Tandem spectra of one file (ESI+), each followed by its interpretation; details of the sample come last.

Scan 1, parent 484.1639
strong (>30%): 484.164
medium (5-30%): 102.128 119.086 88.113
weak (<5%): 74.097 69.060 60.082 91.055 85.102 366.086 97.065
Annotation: Low-mass fragments fit 119.086 C9H11+, 102.128 C6H16N+, 91.055 C7H7+, 88.113 C5H14N+, 85.102 C6H13+, 74.097 C4H12N+. Ranked ion formulas (unconfirmed): C18H30NO14+ 0.35; C22H30NO9S+ 0.12. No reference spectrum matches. Retention 11.7 min. Collision energy 30.

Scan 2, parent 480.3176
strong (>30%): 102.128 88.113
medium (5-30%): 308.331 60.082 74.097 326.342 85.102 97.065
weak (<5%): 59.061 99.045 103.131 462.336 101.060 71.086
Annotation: Ranked ion formulas (unconfirmed): C23H46NO9+ 0.72. Assuming C23H46NO9+: fragments: 97.065 C6H9O+, 85.102 C6H13+. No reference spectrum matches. The spectrum may be mixed. Retention 11.7 min. Collision energy 30.

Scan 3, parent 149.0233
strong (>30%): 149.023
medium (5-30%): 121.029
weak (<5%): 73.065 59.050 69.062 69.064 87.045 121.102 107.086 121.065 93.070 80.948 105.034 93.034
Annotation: Ion formula C8H5O3+; adduct and structure open. Retention 11.7 min. Collision energy 30.

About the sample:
Species: Homo sapiens
MS platform: Thermo Q Exactive Orbitrap
Extract: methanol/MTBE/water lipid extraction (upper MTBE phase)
Strain: MiaPaCa-2
Material: pancreatic cancer cells
Run details: chromatography: Reversed phase; Cadenza CD-C18 HPLC column (3.0 μm) 2.0 mm i.d. x 150 mm length (Imtakt, CD025)
Title: The effects of cystine limitation stress adaptation (CLSA) to lipidomics changes in pancreatic cancer cells
